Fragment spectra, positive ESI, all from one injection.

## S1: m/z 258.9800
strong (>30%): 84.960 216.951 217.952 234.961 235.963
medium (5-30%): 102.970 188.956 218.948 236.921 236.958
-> Reads as inorganic or metal-containing ion. Confidence 0.80. tR 0.3 min.

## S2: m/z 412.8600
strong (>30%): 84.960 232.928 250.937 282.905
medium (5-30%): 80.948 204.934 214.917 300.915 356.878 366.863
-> Reads as inorganic or metal-containing ion. Confidence 0.80. tR 0.3 min.

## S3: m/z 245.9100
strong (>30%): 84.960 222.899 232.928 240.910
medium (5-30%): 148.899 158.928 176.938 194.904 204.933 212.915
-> Reads as inorganic or metal-containing ion. Confidence 0.80. tR 0.3 min.

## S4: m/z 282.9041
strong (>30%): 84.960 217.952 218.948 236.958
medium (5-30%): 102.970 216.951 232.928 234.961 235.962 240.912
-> Reads as inorganic or metal-containing ion. Confidence 0.80. tR 0.3 min.

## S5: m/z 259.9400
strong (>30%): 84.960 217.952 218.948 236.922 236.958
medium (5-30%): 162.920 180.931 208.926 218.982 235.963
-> Reads as inorganic or metal-containing ion. Confidence 0.80. tR 0.3 min.

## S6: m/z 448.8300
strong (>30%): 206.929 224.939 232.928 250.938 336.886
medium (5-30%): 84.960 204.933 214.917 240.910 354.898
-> Reads as inorganic or metal-containing ion. Confidence 0.80. tR 0.3 min.

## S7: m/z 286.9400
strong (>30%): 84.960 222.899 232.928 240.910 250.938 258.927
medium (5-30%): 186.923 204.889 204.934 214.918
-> Reads as inorganic or metal-containing ion. Confidence 0.80. tR 0.3 min.

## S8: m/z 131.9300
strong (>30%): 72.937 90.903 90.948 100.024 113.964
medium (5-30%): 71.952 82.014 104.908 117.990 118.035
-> Reads as inorganic or metal-containing ion. Confidence 0.80. tR 0.3 min.

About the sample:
Instrument: Q Exactive
Run type: blank
Title: ONR Primary - Rat - fecal
